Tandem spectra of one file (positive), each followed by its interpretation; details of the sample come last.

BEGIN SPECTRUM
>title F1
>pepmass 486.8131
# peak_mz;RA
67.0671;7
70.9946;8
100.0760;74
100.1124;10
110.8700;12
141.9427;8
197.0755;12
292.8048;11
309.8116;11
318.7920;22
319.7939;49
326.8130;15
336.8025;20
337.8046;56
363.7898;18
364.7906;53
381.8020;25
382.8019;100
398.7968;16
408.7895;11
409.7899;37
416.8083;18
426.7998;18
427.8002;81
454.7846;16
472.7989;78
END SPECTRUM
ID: Reads as inorganic or metal-containing ion. Estimated probability 0.80. It comes off at 2.4 min.

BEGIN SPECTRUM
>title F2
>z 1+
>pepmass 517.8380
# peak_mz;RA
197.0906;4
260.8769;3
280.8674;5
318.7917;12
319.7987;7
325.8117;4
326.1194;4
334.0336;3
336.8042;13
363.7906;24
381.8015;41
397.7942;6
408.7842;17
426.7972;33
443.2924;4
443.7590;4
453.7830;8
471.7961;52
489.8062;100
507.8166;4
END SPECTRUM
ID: Reads as inorganic or metal-containing ion. Estimated probability 0.80. It comes off at 2.9 min.

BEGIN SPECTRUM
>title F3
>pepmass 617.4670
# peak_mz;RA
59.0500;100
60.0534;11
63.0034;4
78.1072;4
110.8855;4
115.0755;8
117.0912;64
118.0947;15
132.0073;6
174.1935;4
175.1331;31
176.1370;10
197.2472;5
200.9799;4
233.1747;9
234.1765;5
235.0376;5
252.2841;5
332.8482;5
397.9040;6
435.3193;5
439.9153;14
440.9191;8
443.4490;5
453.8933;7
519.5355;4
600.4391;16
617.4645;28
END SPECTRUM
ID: Likely PPG (10), CC(O)COC(C)COC(C)COC(C)COC(C)COC(C)COC(C)COC(C)COC(C)COC(C)CO (C30H62O11, [M+NH4]+). Class: Organooxygen compounds. What was isolated is the M+1 isotope of that ion. Estimated probability 0.74. It comes off at 2.6 min.

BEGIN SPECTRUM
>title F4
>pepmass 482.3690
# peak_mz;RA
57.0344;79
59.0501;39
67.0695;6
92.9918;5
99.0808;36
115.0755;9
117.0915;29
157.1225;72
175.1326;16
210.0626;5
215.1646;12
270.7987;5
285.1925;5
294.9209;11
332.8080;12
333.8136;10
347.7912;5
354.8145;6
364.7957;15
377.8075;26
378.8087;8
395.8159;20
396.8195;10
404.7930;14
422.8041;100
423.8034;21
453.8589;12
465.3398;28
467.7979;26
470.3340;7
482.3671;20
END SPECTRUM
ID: Small ions: 117.0915 C6H13O2+, 115.0755 C6H11O2+, 99.0808 C6H11O+. It comes off at 2.9 min.

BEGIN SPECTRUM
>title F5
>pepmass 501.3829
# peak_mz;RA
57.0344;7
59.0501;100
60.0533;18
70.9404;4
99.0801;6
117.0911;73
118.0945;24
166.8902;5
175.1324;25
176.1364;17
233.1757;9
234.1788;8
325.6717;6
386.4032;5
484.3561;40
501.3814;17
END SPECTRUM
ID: [M+NH4]+ of C24H50O9; best candidate, uncertain: PPG (8), CC(O)COC(C)COC(C)COC(C)COC(C)COC(C)COC(C)COC(C)CO. Class: Organooxygen compounds. What was isolated is the M+1 isotope of that ion. Estimated probability 0.65. It comes off at 2.4 min.

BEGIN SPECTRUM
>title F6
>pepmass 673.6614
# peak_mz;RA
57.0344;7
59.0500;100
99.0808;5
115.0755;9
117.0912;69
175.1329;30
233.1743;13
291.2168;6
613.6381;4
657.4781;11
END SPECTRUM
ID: Small ions: 117.0912 C6H13O2+, 115.0755 C6H11O2+. It comes off at 2.9 min.

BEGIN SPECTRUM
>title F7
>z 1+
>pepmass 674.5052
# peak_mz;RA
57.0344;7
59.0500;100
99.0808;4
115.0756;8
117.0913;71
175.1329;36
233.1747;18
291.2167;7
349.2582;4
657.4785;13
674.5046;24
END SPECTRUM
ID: Likely PPG (11), CC(O)COC(C)COC(C)COC(C)COC(C)COC(C)COC(C)COC(C)COC(C)COC(C)COC(C)CO (C33H68O12, [M+NH4]+). Class: Organooxygen compounds. Estimated probability 0.72. It comes off at 2.9 min.
Possible structures for C33H68O12 [M+NH4]+ (probability): PPG (11), CC(O)COC(C)COC(C)COC(C)COC(C)COC(C)COC(C)COC(C)COC(C)COC(C)COC(C)CO (72%); not listed (28%)
Annotated peaks: 57.0344 C3H5O+; 59.0500 C3H7O+; 115.0756 C6H11O2+; 117.0913 C6H13O2+; 175.1329 C9H19O3+; 674.5046 C33H72NO12+ (precursor)

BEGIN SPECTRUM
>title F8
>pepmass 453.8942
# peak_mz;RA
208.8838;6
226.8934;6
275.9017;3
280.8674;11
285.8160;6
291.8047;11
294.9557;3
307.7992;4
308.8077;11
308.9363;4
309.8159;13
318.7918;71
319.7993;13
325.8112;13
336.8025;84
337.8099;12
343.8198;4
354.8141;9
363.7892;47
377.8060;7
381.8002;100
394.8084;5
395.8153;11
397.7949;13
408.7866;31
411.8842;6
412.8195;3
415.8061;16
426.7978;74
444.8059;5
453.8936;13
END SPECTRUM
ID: Reads as inorganic or metal-containing ion. Estimated probability 0.80. It comes off at 2.7 min.

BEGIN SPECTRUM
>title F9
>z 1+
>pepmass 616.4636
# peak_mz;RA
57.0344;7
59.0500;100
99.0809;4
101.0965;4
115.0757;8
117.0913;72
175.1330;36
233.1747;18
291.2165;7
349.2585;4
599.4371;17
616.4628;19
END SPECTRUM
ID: Likely PPG (10), CC(O)COC(C)COC(C)COC(C)COC(C)COC(C)COC(C)COC(C)COC(C)COC(C)CO (C30H62O11, [M+NH4]+). Class: Organooxygen compounds. Estimated probability 0.80. It comes off at 2.7 min.
Possible structures for C30H62O11 [M+NH4]+ (probability): PPG (10), CC(O)COC(C)COC(C)COC(C)COC(C)COC(C)COC(C)COC(C)COC(C)COC(C)CO (80%); CC(O)COC(C)COC(C)COC(C)COC(C)COCC(C)OCC(C)OCC(C)OCC(C)OCC(C)O (6%); not listed (14%)
Annotated peaks: 57.0344 C3H5O+; 59.0500 C3H7O+; 115.0757 C6H11O2+; 117.0913 C6H13O2+; 175.1330 C9H19O3+; 616.4628 C30H66NO11+ (precursor)

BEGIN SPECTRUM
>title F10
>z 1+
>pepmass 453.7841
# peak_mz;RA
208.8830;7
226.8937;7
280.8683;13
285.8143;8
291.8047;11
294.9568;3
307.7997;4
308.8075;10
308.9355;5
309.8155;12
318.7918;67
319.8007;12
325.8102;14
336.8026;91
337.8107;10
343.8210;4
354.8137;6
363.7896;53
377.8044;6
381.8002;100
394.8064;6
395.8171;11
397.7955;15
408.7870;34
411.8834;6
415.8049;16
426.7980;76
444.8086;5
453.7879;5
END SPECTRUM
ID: Reads as inorganic or metal-containing ion. Estimated probability 0.80. It comes off at 2.4 min.

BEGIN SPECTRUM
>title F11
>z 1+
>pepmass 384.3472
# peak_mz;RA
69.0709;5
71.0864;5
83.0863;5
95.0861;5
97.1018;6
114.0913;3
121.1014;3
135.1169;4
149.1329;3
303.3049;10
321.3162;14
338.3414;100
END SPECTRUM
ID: Composition C23H46NO3+; not identified further. It comes off at 2.6 min.

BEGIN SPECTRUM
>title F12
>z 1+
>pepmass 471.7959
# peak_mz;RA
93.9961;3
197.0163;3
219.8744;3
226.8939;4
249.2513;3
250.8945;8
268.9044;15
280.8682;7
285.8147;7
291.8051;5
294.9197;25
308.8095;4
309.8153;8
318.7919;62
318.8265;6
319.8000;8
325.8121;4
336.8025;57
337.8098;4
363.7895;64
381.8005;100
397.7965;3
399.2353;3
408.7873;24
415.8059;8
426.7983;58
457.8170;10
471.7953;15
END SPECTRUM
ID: Reads as inorganic or metal-containing ion. Estimated probability 0.80. It comes off at 2.4 min.

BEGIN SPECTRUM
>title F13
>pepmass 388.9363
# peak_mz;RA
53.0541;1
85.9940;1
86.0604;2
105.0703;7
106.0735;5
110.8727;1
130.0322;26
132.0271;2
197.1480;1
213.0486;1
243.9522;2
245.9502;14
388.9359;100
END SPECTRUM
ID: Small ions: 105.0703 C8H9+, 86.0604 C4H8NO+. It comes off at 2.5 min.

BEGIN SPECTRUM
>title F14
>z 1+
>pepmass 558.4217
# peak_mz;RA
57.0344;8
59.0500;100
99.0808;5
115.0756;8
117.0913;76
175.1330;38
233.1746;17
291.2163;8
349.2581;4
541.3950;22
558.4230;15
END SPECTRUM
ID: Likely PPG (9), CC(O)COC(C)COC(C)COC(C)COC(C)COC(C)COC(C)COC(C)COC(C)CO (C27H56O10, [M+NH4]+). Class: Organooxygen compounds. Estimated probability 0.87. It comes off at 2.6 min.
Possible structures for C27H56O10 [M+NH4]+ (probability): PPG (9), CC(O)COC(C)COC(C)COC(C)COC(C)COC(C)COC(C)COC(C)COC(C)CO (87%); not listed (13%)
Annotated peaks: 57.0344 C3H5O+; 59.0500 C3H7O+; 99.0808 C6H11O+; 115.0756 C6H11O2+; 117.0913 C6H13O2+; 175.1330 C9H19O3+; 558.4230 C27H60NO10+ (precursor)

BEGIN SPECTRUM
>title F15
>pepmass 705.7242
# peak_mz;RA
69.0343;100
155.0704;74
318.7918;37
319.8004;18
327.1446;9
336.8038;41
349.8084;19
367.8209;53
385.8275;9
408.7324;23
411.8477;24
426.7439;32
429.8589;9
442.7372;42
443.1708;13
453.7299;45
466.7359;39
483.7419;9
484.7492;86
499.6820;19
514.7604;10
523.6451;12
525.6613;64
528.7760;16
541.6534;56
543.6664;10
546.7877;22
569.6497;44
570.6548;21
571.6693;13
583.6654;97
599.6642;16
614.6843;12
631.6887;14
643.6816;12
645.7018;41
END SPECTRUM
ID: Neutral losses: C6H12O6 to 525.6613. Small ions: 69.0343 C4H5O+. It comes off at 2.7 min.

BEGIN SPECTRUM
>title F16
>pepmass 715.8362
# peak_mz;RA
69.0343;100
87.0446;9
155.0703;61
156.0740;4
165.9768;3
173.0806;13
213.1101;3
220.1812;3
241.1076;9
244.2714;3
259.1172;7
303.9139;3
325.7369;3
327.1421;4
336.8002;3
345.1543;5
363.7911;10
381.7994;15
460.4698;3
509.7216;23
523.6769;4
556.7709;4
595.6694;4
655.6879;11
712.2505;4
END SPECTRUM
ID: Small ions: 87.0446 C4H7O2+, 69.0343 C4H5O+. It comes off at 2.4 min.

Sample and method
Organism: Natronolimnobius innermongolicus
Mass spectrometer: Q Exactive
Run details: material: archaeal cells, intact polar lipids; strain: JCM 12255
Data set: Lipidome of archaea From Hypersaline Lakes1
